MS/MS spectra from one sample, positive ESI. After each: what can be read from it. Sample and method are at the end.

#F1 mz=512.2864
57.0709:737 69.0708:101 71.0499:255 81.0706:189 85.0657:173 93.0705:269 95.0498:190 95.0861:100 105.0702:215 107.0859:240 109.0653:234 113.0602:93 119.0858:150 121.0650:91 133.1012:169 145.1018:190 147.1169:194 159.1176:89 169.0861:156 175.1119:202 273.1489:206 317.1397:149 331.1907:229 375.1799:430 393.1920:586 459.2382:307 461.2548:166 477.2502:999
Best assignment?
Precursor loses H2O + NH3 to 477.2502. Formula candidates: C26H42NO9+ (score 0.67, explains 94%). Assuming C26H42NO9+: assigned ions: 477.2502 C26H37O8+, 459.2382 C26H35O7+, 393.1920 C21H29O7+, 331.1907 C20H27O4+, 273.1489 C17H21O3+, 175.1119 C12H15O+, 169.0861 C9H13O3+, 159.1176 C12H15+, 147.1169 C11H15+, 145.1018 C11H13+, 133.1012 C10H13+, 121.0650 C8H9O+, 119.0858 C9H11+, 113.0602 C6H9O2+, 109.0653 C7H9O+, 107.0859 C8H11+, 105.0702 C8H9+, 95.0861 C7H11+, 95.0498 C6H7O+, 93.0705 C7H9+, 85.0657 C5H9O+, 81.0706 C6H9+, 71.0499 C4H7O+, 69.0708 C5H9+, 57.0709 C4H9+. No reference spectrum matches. Elutes at 3.8 min.

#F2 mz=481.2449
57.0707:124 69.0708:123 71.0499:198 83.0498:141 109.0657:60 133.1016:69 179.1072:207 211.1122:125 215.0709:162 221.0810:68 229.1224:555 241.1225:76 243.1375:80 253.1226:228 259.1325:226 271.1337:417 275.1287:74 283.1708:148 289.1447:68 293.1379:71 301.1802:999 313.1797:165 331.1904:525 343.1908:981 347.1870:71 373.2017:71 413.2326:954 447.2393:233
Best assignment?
Precursor loses C6H12O6 to 301.1802. Formula candidates: C25H37O9+ (score 0.50, explains 100%). The first would be C25H36O9 as [M+H]+. Assuming C25H37O9+: main product ions: 373.2017 C22H29O5+, 347.1870 C20H27O5+, 343.1908 C21H27O4+, 331.1904 C20H27O4+, 313.1797 C20H25O3+, 301.1802 C19H25O3+, 293.1379 C16H21O5+, 289.1447 C17H21O4+, 283.1708 C19H23O2+, 275.1287 C16H19O4+, 271.1337 C17H19O3+, 259.1325 C16H19O3+, 253.1226 C17H17O2+, 243.1375 C16H19O2+, 241.1225 C16H17O2+, 229.1224 C15H17O2+, 221.0810 C12H13O4+, 215.0709 C13H11O3+, 211.1122 C15H15O+, 179.1072 C11H15O2+, 133.1016 C10H13+, 109.0657 C7H9O+, 83.0498 C5H7O+, 71.0499 C4H7O+, 69.0708 C5H9+, 57.0707 C4H9+. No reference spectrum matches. Elutes at 3.8 min.

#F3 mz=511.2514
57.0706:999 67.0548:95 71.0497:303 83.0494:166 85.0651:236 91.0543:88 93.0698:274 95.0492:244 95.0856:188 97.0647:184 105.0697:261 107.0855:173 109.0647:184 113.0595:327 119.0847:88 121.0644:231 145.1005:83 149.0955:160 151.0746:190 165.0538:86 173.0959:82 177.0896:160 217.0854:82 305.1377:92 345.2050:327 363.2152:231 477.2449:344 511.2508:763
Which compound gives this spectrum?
Low-mass fragments fit 107.0855 C8H11+, 105.0697 C8H9+, 95.0856 C7H11+, 93.0698 C7H9+, 91.0543 C7H7+, 71.0497 C4H7O+, 67.0548 C5H7+, 57.0706 C4H9+. Formula candidates: C24H40NaO10+ (score 0.14, explains 92%). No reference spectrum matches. Elutes at 3.7 min.

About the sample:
Organism or sample type: Mallotus paniculatus
MS platform: Q Exactive
Material: leaves
Method: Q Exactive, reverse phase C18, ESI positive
Extract: ethyl acetate (100%)
Title: sdiv ecometabolomics toydataset
